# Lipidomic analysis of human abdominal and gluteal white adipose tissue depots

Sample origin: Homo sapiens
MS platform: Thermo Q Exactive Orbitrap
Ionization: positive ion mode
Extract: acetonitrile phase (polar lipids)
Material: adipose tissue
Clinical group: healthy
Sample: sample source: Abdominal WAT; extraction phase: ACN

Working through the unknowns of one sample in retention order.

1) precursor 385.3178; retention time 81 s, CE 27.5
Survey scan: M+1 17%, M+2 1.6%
1) 57.071   4 = C4H9+
2) 62.061   6 = C2H8NO+
3) 70.066   6 = C4H8N+
4) 81.071   7 = C6H9+
5) 84.081   6 = C5H10N+
6) 85.065   3 = C5H9O+
7) 95.086   2
8) 96.964   4
9) 102.092   75 = C5H12NO+
10) 103.095   5
11) 112.087   3 = C5H10N3+
12) 115.087   6 = C5H11N2O+
13) 123.117   20 = C9H15+
14) 124.121   2
15) 128.107   3 = C7H14NO+
16) 144.102   5 = C7H14NO2+
17) 158.093   3
18) 184.134   5 = C10H18NO2+
19) 184.170   8 = C11H22NO+
20) 186.124   44 = C8H16N3O2+
21) 187.108   3
22) 193.139   6
23) 202.108   16
24) 203.111   2
25) 234.178   8
26) 245.150   3
27) 284.186   9
28) 285.185   4
29) 294.254   3
30) 302.197   2
31) 325.285   3 = C19H37N2O2+ (CH4N2O lost)
32) 326.269   17 = C19H36NO3+ (CH5N3 lost)
33) 334.728   13
34) 335.230   7
35) 368.291   30 = C20H38N3O3+ (NH3 lost)
36) 385.318   100 = precursor
Best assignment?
[M+H]+ of C20H40N4O3; a weak lead is Ethyl lauroyl arginate, CCCCCCCCCCCC(=O)NC(CCCN=C(N)N)C(=O)OCC or something close to it.
Candidates for C20H40N4O3 [M+H]+, with the chance of each: 0.61 Ethyl lauroyl arginate, CCCCCCCCCCCC(=O)NC(CCCN=C(N)N)C(=O)OCC; 0.39 something else

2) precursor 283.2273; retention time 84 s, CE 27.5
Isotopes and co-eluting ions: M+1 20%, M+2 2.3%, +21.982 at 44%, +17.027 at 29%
1) 57.071   23 = C4H9+
2) 65.956   51
3) 67.055   14 = C5H7+
4) 69.071   34 = C5H9+
5) 71.050   16 = C4H7O+
6) 81.071   50 = C6H9+
7) 83.086   33 = C6H11+
8) 85.065   19 = C5H9O+
9) 89.060   72
10) 93.070   13 = C7H9+
11) 95.086   71 = C7H11+
12) 96.963   24
13) 97.065   23 = C6H9O+
14) 97.102   17 = C7H13+
15) 105.034   33 = C7H5O+
16) 107.086   32 = C8H11+
17) 109.102   46 = C8H13+
18) 119.086   14 = C9H11+
19) 121.102   37 = C9H13+
20) 123.118   24 = C9H15+
21) 133.086   22
22) 133.101   28 = C10H13+
23) 135.117   32 = C10H15+
24) 147.117   29 = C11H15+
25) 149.117   19 = C7H17O3+
26) 149.133   23 = C11H17+
27) 151.112   15 = C10H15O+
28) 163.149   19 = C12H19+
29) 164.921   21
30) 165.128   17 = C11H17O+
31) 195.138   20 = C12H19O2+ (C5H12O lost)
32) 229.196   23 = C17H25+ (3 H2O lost)
33) 247.170   25
34) 247.207   16 = C17H27O+ (2 H2O lost)
35) 265.180   13
36) 265.217   100 = C17H29O2+ (H2O lost)
Best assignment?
C17H31O3+; most likely C17H30O3 as [M+H]+. No structure assigned.

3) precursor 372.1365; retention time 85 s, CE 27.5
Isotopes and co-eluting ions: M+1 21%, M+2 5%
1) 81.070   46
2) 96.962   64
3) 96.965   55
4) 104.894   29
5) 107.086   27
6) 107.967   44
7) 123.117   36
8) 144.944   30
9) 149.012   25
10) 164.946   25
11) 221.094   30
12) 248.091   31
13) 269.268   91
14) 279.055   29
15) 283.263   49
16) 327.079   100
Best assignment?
Mass differences fit C2H7N to 327.079. Small ions: 123.117 C9H15+, 107.086 C8H11+, 81.070 C6H9+. Formula: undetermined. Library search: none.

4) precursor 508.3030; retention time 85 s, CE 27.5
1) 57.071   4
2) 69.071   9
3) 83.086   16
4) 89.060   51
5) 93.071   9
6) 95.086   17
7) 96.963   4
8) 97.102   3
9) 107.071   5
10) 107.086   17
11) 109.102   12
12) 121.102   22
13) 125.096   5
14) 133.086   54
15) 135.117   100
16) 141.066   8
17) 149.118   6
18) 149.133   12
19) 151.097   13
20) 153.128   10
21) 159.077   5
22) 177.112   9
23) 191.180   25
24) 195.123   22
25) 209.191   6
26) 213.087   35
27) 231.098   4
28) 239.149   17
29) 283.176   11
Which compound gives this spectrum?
Ranked ion formulas (unconfirmed): C26H42N3O7+ (97% of fragment height). If right, neutral C26H41N3O7, [M+H]+. Assuming C26H42N3O7+: main product ions: 283.176 C12H27O7+, 239.149 C10H23O6+, 213.087 C9H13N2O4+, 209.191 C14H25O+, 195.123 C8H19O5+, 191.180 C14H23+, 159.077 C6H11N2O3+, 153.128 C10H17O+, 151.097 C6H15O4+, 149.133 C11H17+, 149.118 C7H17O3+, 141.066 C6H9N2O2+, 135.117 C10H15+, 125.096 C8H13O+, 121.102 C9H13+, 109.102 C8H13+, 107.086 C8H11+, 107.071 C4H11O3+, 95.086 C7H11+, 93.071 C7H9+, 83.086 C6H11+, 69.071 C5H9+. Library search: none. The spectrum may be mixed.

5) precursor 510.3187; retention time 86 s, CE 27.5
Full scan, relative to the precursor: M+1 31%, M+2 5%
1) 141.066   13 = C6H9N2O2+
2) 159.077   54 = C6H11N2O3+
3) 215.103   100 = C9H15N2O4+
4) 219.175   6 = C15H23O+
5) 233.114   8 = C9H17N2O5+
6) 307.129   18 = C15H19N2O5+
7) 363.155   3
8) 381.166   9 = C18H25N2O7+
What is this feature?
C26H44N3O7+; most likely C26H40N2O7 as [M+NH4]+. No structure assigned.
Candidates for C26H40N2O7 [M+NH4]+, with the chance of each: 0.15 CCC(=O)OCCNC(=O)C(=O)NCCOC(=O)CCc1cc(C(C)(C)C)c(O)c(C(C)(C)C)c1 (in silico); 0.85 something else

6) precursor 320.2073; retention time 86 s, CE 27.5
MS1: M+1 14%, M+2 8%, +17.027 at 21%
1) 71.050   54 = C4H7O+ (piece *C(=O)CCC)
2) 89.060   23 = C4H9O2+ (piece *OC(=O)CCC)
3) 96.963   3
4) 111.117   5 = C8H15+
5) 131.107   4
6) 149.118   3
7) 215.128   100 = C11H19O4+
What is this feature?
[M+NH4]+ of C15H26O6, probably Tributyrin (C4:0), CCCC(=O)OCC(COC(=O)CCC)OC(=O)CCC.
Candidates for C15H26O6 [M+NH4]+, with the chance of each: 0.80 Tributyrin (C4:0), CCCC(=O)OCC(COC(=O)CCC)OC(=O)CCC; 0.04 2,3-bis(2-methylpropanoyloxy)propyl 2-methylpropanoate, CC(C)C(=O)OCC(COC(=O)C(C)C)OC(=O)C(C)C; 0.16 something else

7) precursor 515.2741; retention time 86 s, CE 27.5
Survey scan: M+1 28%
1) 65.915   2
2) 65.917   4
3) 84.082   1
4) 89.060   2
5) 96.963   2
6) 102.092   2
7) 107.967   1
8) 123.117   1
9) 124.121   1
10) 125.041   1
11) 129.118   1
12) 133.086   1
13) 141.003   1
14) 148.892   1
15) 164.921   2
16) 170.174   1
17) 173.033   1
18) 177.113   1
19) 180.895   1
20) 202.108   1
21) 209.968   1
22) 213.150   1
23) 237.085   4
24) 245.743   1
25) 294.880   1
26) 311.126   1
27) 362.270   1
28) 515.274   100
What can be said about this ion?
Best ion formula, uncertain: C26H40N2NaO7+. This ion alone may not settle the call.

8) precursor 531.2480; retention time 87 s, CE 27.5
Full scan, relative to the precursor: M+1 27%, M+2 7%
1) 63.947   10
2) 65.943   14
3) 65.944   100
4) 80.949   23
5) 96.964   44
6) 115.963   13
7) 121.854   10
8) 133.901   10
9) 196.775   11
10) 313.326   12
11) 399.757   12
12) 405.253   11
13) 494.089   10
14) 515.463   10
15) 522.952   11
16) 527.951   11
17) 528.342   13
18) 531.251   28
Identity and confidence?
Best ion formula, uncertain: C26H40KN2O7+. This ion alone may not settle the call. Some main peaks are unassigned, so the spectrum may be mixed.
